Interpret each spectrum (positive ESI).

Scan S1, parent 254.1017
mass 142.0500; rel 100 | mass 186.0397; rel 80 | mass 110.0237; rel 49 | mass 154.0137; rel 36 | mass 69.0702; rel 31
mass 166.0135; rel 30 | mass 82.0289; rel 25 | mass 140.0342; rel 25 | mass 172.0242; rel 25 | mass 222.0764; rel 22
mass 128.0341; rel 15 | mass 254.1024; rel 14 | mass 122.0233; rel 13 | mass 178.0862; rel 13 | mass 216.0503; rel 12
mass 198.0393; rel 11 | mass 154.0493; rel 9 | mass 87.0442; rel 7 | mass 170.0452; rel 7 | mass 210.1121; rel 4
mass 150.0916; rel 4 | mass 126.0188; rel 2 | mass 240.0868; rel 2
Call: Likely formula C12H15NO5 ([M+H]+, ion C12H16NO5+). Estimated probability 0.79. RT = 2.6 min.
Peak formulas, by exact mass: m/z 254.1024 C12H16NO5+ precursor; m/z 222.0764 C11H12NO4+; m/z 210.1121 C11H16NO3+; m/z 198.0393 C8H8NO5+; m/z 186.0397 C7H8NO5+; m/z 178.0862 C10H12NO2+; m/z 172.0242 C6H6NO5+; m/z 170.0452 C7H8NO4+; m/z 166.0135 C7H4NO4+; m/z 154.0493 C7H8NO3+; m/z 154.0137 C6H4NO4+; m/z 150.0916 C9H12NO+; m/z 142.0500 C6H8NO3+; m/z 140.0342 C6H6NO3+; m/z 128.0341 C5H6NO3+; m/z 122.0233 C6H4NO2+; m/z 110.0237 C5H4NO2+; m/z 87.0442 C4H7O2+; m/z 82.0289 C4H4NO+; m/z 69.0702 C5H9+

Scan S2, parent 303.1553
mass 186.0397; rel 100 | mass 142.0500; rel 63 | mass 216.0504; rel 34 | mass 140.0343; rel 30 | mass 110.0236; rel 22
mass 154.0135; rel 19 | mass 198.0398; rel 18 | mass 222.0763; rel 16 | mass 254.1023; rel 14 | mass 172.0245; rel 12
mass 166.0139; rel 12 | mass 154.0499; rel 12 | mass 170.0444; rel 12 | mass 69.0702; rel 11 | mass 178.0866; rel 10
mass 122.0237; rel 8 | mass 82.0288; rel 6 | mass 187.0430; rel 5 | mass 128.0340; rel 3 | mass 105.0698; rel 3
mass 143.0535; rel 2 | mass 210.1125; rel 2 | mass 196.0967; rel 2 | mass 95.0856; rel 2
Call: Tentative composition C13H23N2O6+. Estimated probability 0.59. RT = 2.6 min.
Peak formulas, by exact mass: m/z 254.1023 C12H16NO5+; m/z 222.0763 C11H12NO4+; m/z 216.0504 C8H10NO6+; m/z 186.0397 C7H8NO5+; m/z 178.0866 C10H12NO2+; m/z 172.0245 C6H6NO5+; m/z 170.0444 C7H8NO4+; m/z 166.0139 C7H4NO4+; m/z 154.0499 C7H8NO3+; m/z 154.0135 C6H4NO4+; m/z 142.0500 C6H8NO3+; m/z 140.0343 C6H6NO3+; m/z 122.0237 C6H4NO2+; m/z 110.0236 C5H4NO2+; m/z 82.0288 C4H4NO+; m/z 69.0702 C5H9+

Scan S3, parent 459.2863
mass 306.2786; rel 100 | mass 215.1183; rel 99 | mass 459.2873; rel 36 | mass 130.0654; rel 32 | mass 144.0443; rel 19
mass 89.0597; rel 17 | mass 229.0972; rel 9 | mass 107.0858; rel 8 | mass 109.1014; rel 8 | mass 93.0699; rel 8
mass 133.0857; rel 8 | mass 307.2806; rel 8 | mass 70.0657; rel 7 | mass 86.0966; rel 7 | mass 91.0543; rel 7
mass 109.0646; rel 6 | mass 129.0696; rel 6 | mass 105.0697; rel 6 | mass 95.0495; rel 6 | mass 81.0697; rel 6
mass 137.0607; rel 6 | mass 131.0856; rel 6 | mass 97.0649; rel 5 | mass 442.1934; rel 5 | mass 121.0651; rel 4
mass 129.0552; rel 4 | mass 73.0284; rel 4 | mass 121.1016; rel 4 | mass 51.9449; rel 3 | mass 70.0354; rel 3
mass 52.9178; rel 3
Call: Fragments with one fitting formula: 137.0607 C8H9O2+, 131.0856 C10H11+, 130.0654 C9H8N+, 129.0696 C10H9+, 109.1014 C8H13+, 107.0858 C8H11+, 105.0697 C8H9+, 95.0495 C6H7O+, 93.0699 C7H9+, 91.0543 C7H7+, 89.0597 C4H9O2+, 86.0966 C5H12N+, 81.0697 C6H9+, 70.0657 C4H8N+. Candidate ion formulas, none certain: C26H39N2O5+, score 0.17. RT = 2.6 min

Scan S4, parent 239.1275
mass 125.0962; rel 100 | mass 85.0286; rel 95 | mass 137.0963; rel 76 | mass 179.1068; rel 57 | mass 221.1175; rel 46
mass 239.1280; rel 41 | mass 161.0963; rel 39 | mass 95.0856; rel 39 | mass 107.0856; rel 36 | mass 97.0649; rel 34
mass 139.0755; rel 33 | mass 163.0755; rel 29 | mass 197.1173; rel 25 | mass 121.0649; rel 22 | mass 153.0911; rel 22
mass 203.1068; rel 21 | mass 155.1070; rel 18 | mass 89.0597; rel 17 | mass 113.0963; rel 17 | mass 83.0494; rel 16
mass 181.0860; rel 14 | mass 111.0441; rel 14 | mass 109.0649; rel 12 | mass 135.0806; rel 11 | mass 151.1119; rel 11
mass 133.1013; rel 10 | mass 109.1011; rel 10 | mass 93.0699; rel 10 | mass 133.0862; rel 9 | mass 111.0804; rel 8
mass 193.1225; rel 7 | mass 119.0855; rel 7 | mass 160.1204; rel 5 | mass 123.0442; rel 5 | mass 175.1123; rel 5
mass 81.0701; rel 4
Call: Ion formula C13H19O4+; adduct and structure open. A better scan would help confirm this. Estimated probability 0.97. RT = 2.6 min.
Peak formulas, by exact mass: m/z 239.1280 C13H19O4+ precursor; m/z 221.1175 C13H17O3+; m/z 203.1068 C13H15O2+; m/z 197.1173 C11H17O3+; m/z 193.1225 C12H17O2+; m/z 181.0860 C10H13O3+; m/z 179.1068 C11H15O2+; m/z 175.1123 C12H15O+; m/z 163.0755 C10H11O2+; m/z 161.0963 C11H13O+; m/z 155.1070 C9H15O2+; m/z 153.0911 C9H13O2+; m/z 151.1119 C10H15O+; m/z 139.0755 C8H11O2+; m/z 137.0963 C9H13O+; m/z 135.0806 C9H11O+; m/z 133.1013 C10H13+; m/z 133.0862 C6H13O3+; m/z 125.0962 C8H13O+; m/z 123.0442 C7H7O2+; m/z 121.0649 C8H9O+; m/z 119.0855 C9H11+; m/z 113.0963 C7H13O+; m/z 111.0804 C7H11O+; m/z 111.0441 C6H7O2+; m/z 109.1011 C8H13+; m/z 109.0649 C7H9O+; m/z 107.0856 C8H11+; m/z 97.0649 C6H9O+; m/z 95.0856 C7H11+; m/z 93.0699 C7H9+; m/z 89.0597 C4H9O2+; m/z 85.0286 C4H5O2+; m/z 83.0494 C5H7O+; m/z 81.0701 C6H9+

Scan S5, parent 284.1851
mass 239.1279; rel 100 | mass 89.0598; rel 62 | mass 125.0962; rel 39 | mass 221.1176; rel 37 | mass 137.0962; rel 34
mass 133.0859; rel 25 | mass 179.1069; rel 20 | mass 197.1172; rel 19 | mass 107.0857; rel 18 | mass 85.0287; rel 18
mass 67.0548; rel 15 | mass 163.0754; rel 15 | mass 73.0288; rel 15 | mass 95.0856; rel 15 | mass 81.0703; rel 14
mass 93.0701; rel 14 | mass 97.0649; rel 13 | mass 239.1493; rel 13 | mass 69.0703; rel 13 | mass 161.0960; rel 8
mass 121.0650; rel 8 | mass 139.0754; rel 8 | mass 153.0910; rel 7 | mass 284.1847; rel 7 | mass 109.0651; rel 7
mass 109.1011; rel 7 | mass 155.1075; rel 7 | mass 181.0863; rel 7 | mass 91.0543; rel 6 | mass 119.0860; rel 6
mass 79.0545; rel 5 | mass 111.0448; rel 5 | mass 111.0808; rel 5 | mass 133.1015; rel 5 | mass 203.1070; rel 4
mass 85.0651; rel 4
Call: Tentative composition C15H26NO4+. Estimated probability 0.78. RT = 2.6 min.
Peak formulas, by exact mass: m/z 284.1847 C15H26NO4+ precursor; m/z 239.1279 C13H19O4+; m/z 221.1176 C13H17O3+; m/z 203.1070 C13H15O2+; m/z 197.1172 C11H17O3+; m/z 181.0863 C10H13O3+; m/z 179.1069 C11H15O2+; m/z 155.1075 C9H15O2+; m/z 153.0910 C9H13O2+; m/z 139.0754 C8H11O2+; m/z 137.0962 C9H13O+; m/z 133.1015 C10H13+; m/z 125.0962 C8H13O+; m/z 121.0650 C8H9O+; m/z 119.0860 C9H11+; m/z 111.0808 C7H11O+; m/z 111.0448 C6H7O2+; m/z 109.1011 C8H13+; m/z 109.0651 C7H9O+; m/z 107.0857 C8H11+; m/z 97.0649 C6H9O+; m/z 95.0856 C7H11+; m/z 93.0701 C7H9+; m/z 91.0543 C7H7+; m/z 85.0651 C5H9O+; m/z 85.0287 C4H5O2+; m/z 81.0703 C6H9+; m/z 79.0545 C6H7+; m/z 73.0288 C3H5O2+; m/z 69.0703 C5H9+; m/z 67.0548 C5H7+

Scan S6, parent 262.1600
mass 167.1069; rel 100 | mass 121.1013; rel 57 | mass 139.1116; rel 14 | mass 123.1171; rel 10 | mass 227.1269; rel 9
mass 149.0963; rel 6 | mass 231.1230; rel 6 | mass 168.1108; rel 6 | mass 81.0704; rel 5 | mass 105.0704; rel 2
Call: Fragments with one fitting formula: 123.1171 C9H15+. RT = 2.6 min

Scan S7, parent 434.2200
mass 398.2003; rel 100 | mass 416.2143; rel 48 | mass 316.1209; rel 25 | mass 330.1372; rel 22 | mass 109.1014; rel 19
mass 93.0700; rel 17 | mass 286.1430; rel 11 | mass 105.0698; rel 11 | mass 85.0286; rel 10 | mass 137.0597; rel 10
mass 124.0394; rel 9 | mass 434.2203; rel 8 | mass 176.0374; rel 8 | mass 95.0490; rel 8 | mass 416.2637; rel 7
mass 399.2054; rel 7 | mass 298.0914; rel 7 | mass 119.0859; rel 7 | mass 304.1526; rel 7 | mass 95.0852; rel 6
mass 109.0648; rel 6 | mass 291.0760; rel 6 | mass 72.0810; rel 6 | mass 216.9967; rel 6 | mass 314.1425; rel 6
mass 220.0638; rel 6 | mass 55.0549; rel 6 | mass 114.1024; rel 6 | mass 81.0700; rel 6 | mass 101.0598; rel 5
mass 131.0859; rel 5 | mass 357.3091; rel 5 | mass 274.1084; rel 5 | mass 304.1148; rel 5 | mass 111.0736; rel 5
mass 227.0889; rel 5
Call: Mass differences fit 2 H2O to 398.2003. Fragments with one fitting formula: 131.0859 C10H11+, 119.0859 C9H11+, 114.1024 C5H12N3+, 109.1014 C8H13+, 105.0698 C8H9+, 95.0852 C7H11+, 93.0700 C7H9+, 85.0286 C4H5O2+, 81.0700 C6H9+, 72.0810 C4H10N+, 55.0549 C4H7+. RT = 2.6 min

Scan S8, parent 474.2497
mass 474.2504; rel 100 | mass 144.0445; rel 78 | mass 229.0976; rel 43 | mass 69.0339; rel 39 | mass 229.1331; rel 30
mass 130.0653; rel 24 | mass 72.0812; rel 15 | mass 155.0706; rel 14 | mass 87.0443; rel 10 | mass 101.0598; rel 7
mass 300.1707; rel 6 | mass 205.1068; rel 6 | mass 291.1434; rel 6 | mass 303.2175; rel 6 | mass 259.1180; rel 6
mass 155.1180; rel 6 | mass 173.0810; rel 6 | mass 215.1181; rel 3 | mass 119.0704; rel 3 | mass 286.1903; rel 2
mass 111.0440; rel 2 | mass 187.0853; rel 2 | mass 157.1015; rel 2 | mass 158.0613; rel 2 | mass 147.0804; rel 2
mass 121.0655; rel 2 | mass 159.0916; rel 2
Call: Tentative composition C27H32N5O3+. Estimated probability 0.59. RT = 2.7 min.
Peak formulas, by exact mass: m/z 474.2504 C27H32N5O3+ precursor; m/z 303.2175 C17H27N4O+; m/z 300.1707 C17H22N3O2+; m/z 259.1180 C13H15N4O2+; m/z 229.1331 C14H17N2O+; m/z 229.0976 C13H13N2O2+; m/z 155.1180 C8H15N2O+; m/z 155.0706 C8H11O3+; m/z 144.0445 C9H6NO+; m/z 130.0653 C9H8N+; m/z 101.0598 C5H9O2+; m/z 87.0443 C4H7O2+; m/z 72.0812 C4H10N+; m/z 69.0339 C4H5O+

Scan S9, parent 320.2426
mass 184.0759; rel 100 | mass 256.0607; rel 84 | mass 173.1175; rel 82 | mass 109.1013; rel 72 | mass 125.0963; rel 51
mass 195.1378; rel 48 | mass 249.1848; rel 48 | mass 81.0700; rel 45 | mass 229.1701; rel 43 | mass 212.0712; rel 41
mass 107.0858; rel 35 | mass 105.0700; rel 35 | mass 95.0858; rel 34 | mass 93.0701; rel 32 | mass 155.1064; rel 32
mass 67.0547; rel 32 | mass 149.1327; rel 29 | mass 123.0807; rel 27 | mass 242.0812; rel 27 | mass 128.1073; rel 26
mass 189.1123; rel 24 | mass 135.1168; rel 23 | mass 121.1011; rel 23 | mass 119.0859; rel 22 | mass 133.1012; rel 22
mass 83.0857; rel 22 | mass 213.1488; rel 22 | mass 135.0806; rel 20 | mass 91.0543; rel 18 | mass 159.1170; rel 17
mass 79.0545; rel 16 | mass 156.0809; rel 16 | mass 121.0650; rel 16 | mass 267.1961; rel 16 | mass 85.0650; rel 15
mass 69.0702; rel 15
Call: Fragments with one fitting formula: 159.1170 C12H15+, 149.1327 C11H17+, 135.1168 C10H15+, 133.1012 C10H13+, 128.1073 C7H14NO+, 119.0859 C9H11+, 109.1013 C8H13+, 107.0858 C8H11+, 105.0700 C8H9+, 95.0858 C7H11+, 93.0701 C7H9+, 91.0543 C7H7+, 85.0650 C5H9O+, 83.0857 C6H11+, 81.0700 C6H9+, 79.0545 C6H7+, 69.0702 C5H9+, 67.0547 C5H7+. RT = 2.7 min

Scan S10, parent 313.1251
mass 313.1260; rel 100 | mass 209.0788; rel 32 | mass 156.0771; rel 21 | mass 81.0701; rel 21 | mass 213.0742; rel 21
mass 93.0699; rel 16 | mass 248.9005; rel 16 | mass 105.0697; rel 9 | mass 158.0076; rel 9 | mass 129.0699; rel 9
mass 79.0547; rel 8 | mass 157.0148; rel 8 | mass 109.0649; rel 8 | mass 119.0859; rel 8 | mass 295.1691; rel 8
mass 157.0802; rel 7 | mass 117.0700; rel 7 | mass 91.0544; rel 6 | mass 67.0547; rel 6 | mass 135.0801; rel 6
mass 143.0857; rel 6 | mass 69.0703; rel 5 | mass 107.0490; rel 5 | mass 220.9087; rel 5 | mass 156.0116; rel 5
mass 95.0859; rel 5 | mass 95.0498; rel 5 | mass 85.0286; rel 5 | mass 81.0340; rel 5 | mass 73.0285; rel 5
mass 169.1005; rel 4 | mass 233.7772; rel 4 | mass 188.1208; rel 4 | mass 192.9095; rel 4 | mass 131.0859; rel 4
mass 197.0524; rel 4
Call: Tentative composition C13H22NaO7+. A better scan would help confirm this. Estimated probability 0.68. RT = 2.7 min.
Peak formulas, by exact mass: m/z 313.1260 C13H22NaO7+ precursor; m/z 213.0742 C8H14NaO5+; m/z 209.0788 C9H14NaO4+; m/z 169.1005 C13H13+; m/z 143.0857 C11H11+; m/z 135.0801 C9H11O+; m/z 131.0859 C10H11+; m/z 129.0699 C10H9+; m/z 119.0859 C9H11+; m/z 117.0700 C9H9+; m/z 109.0649 C7H9O+; m/z 107.0490 C7H7O+; m/z 105.0697 C8H9+; m/z 95.0859 C7H11+; m/z 95.0498 C6H7O+; m/z 93.0699 C7H9+; m/z 91.0544 C7H7+; m/z 85.0286 C4H5O2+; m/z 81.0701 C6H9+; m/z 81.0340 C5H5O+; m/z 79.0547 C6H7+; m/z 73.0285 C3H5O2+; m/z 69.0703 C5H9+; m/z 67.0547 C5H7+

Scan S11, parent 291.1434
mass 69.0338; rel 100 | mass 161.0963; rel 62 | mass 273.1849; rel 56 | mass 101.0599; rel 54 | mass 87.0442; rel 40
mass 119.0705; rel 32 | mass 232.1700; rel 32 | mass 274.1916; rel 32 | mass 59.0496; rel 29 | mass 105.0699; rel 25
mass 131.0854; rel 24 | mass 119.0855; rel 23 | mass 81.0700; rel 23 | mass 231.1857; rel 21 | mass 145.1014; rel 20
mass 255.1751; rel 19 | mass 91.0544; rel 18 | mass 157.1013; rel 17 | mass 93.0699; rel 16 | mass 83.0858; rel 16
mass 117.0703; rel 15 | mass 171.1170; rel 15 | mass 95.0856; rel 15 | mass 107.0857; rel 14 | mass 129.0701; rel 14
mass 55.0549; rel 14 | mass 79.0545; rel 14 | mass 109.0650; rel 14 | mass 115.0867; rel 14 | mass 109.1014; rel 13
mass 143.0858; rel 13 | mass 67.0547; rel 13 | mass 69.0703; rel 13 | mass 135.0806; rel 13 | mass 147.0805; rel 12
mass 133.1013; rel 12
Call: Likely formula C13H22O7 ([M+H]+, ion C13H23O7+). A better scan would help confirm this. Estimated probability 0.73. RT = 2.7 min.
Peak formulas, by exact mass: m/z 161.0963 C11H13O+; m/z 157.1013 C12H13+; m/z 147.0805 C10H11O+; m/z 145.1014 C11H13+; m/z 143.0858 C11H11+; m/z 135.0806 C9H11O+; m/z 133.1013 C10H13+; m/z 131.0854 C10H11+; m/z 129.0701 C10H9+; m/z 119.0855 C9H11+; m/z 119.0705 C5H11O3+; m/z 117.0703 C9H9+; m/z 109.1014 C8H13+; m/z 109.0650 C7H9O+; m/z 107.0857 C8H11+; m/z 105.0699 C8H9+; m/z 101.0599 C5H9O2+; m/z 95.0856 C7H11+; m/z 93.0699 C7H9+; m/z 91.0544 C7H7+; m/z 87.0442 C4H7O2+; m/z 83.0858 C6H11+; m/z 81.0700 C6H9+; m/z 79.0545 C6H7+; m/z 69.0703 C5H9+; m/z 69.0338 C4H5O+; m/z 67.0547 C5H7+; m/z 59.0496 C3H7O+; m/z 55.0549 C4H7+
Chance of each structure for C13H22O7 [M+H]+: COC(=O)CC(C)OC(=O)CC(C)OC(=O)CC(C)O: 0.14; 3-[3-(4-hydroxybutanoyloxy)pentanoyloxy]butanoic acid, CCC(CC(=O)OC(C)CC(=O)O)OC(=O)CCCO: 0.03; other: 0.83

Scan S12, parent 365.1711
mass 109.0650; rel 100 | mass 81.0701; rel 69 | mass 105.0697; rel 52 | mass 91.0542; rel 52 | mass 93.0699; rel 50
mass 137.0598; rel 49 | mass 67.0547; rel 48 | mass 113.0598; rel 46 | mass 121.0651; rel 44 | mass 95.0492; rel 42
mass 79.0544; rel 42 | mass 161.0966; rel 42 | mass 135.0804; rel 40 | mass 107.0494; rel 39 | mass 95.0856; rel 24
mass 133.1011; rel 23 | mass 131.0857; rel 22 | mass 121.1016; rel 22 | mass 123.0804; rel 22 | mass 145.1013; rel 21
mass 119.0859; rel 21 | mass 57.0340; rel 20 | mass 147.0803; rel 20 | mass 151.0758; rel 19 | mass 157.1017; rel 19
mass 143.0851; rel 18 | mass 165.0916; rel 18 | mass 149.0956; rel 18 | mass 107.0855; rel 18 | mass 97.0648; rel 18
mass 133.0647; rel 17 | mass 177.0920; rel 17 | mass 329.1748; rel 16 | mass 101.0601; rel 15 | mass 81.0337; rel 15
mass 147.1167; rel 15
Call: Fragments with one fitting formula: 157.1017 C12H13+, 147.1167 C11H15+, 145.1013 C11H13+, 143.0851 C11H11+, 133.1011 C10H13+, 131.0857 C10H11+, 121.1016 C9H13+, 121.0651 C8H9O+, 119.0859 C9H11+, 109.0650 C7H9O+, 107.0855 C8H11+, 107.0494 C7H7O+, 105.0697 C8H9+, 101.0601 C5H9O2+, 95.0856 C7H11+, 93.0699 C7H9+, 91.0542 C7H7+, 81.0701 C6H9+, 81.0337 C5H5O+, 79.0544 C6H7+, 67.0547 C5H7+, 57.0340 C3H5O+. Candidate ion formulas, none certain: C18H25N2O6+, score 0.20. RT = 2.7 min

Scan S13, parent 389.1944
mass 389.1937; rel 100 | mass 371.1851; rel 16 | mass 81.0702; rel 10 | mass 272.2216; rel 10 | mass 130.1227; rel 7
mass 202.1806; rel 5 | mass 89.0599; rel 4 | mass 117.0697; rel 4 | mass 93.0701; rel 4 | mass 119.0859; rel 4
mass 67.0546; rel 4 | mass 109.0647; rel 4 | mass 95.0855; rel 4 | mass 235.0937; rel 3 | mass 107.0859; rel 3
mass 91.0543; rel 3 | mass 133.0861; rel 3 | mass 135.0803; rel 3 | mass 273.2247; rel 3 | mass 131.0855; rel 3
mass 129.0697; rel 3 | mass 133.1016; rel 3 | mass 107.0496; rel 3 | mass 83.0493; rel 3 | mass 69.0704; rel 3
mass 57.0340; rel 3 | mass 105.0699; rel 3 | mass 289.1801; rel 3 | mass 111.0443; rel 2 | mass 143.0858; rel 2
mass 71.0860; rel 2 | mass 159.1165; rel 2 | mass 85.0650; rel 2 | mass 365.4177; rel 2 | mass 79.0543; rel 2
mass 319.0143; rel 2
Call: Tentative composition C22H29O6+. A better scan would help confirm this. Estimated probability 0.75. RT = 2.7 min.
Peak formulas, by exact mass: m/z 389.1937 C22H29O6+ precursor; m/z 371.1851 C22H27O5+; m/z 289.1801 C18H25O3+; m/z 159.1165 C12H15+; m/z 143.0858 C11H11+; m/z 135.0803 C9H11O+; m/z 133.1016 C10H13+; m/z 131.0855 C10H11+; m/z 129.0697 C10H9+; m/z 119.0859 C9H11+; m/z 117.0697 C9H9+; m/z 111.0443 C6H7O2+; m/z 109.0647 C7H9O+; m/z 107.0859 C8H11+; m/z 107.0496 C7H7O+; m/z 105.0699 C8H9+; m/z 95.0855 C7H11+; m/z 93.0701 C7H9+; m/z 91.0543 C7H7+; m/z 85.0650 C5H9O+; m/z 83.0493 C5H7O+; m/z 81.0702 C6H9+; m/z 79.0543 C6H7+; m/z 71.0860 C5H11+; m/z 69.0704 C5H9+; m/z 67.0546 C5H7+; m/z 57.0340 C3H5O+

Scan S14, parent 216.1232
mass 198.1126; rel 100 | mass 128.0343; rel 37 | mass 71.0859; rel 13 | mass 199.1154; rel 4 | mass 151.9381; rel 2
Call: Likely formula C10H17NO4 ([M+H]+, ion C10H18NO4+). Estimated probability 0.89. RT = 2.8 min.
Peak formulas, by exact mass: m/z 198.1126 C10H16NO3+; m/z 128.0343 C5H6NO3+; m/z 71.0859 C5H11+

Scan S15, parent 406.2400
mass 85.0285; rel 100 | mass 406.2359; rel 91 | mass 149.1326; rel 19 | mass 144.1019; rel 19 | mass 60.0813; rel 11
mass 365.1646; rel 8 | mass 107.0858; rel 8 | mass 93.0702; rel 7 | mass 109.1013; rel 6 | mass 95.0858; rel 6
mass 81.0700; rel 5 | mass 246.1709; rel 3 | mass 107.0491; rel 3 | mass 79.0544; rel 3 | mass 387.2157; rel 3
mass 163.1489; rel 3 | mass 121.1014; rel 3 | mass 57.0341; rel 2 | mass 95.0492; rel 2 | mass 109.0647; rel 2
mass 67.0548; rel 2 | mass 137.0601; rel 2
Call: Candidate ion formulas, none certain: C23H36NO3S+, score 0.56. Top candidate: [M+H]+ of C23H35NO3S. Assuming C23H36NO3S+: peaks explained: 149.1326 C11H17+, 144.1019 C7H14NO2+, 109.1013 C8H13+, 107.0858 C8H11+, 95.0858 C7H11+, 93.0702 C7H9+, 85.0285 C4H5O2+, 81.0700 C6H9+, 60.0813 C3H10N+. RT = 2.8 min

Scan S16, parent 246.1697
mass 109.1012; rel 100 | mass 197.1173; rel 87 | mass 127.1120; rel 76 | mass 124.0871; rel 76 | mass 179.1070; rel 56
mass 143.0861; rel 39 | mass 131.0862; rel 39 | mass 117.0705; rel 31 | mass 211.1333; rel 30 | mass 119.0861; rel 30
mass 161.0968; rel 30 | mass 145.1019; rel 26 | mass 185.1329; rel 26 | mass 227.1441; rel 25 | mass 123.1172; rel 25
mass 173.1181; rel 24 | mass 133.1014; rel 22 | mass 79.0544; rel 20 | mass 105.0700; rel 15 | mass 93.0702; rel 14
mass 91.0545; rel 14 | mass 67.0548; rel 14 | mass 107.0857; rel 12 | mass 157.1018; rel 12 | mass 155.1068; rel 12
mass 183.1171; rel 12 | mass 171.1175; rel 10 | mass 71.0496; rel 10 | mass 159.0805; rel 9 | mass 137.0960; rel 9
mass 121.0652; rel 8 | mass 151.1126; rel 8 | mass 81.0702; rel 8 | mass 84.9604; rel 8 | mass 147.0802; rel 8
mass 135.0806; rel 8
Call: Likely formula C12H20O4 ([M+NH4]+, ion C12H24NO4+). Estimated probability 0.90. RT = 2.8 min.
Peak formulas, by exact mass: m/z 211.1333 C12H19O3+; m/z 197.1173 C11H17O3+; m/z 179.1070 C11H15O2+; m/z 173.1181 C9H17O3+; m/z 161.0968 C11H13O+; m/z 157.1018 C12H13+; m/z 155.1068 C9H15O2+; m/z 151.1126 C10H15O+; m/z 147.0802 C10H11O+; m/z 145.1019 C11H13+; m/z 143.0861 C11H11+; m/z 137.0960 C9H13O+; m/z 135.0806 C9H11O+; m/z 133.1014 C10H13+; m/z 131.0862 C10H11+; m/z 127.1120 C8H15O+; m/z 123.1172 C9H15+; m/z 121.0652 C8H9O+; m/z 119.0861 C9H11+; m/z 117.0705 C9H9+; m/z 109.1012 C8H13+; m/z 107.0857 C8H11+; m/z 105.0700 C8H9+; m/z 93.0702 C7H9+; m/z 91.0545 C7H7+; m/z 81.0702 C6H9+; m/z 79.0544 C6H7+; m/z 71.0496 C4H7O+; m/z 67.0548 C5H7+

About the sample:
Source given for the study: environmental samples
Instrument: Q Exactive
Preparation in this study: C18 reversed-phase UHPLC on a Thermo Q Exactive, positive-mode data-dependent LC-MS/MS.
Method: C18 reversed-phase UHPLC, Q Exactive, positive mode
Title: EMP 500 Metabolomics
Tags: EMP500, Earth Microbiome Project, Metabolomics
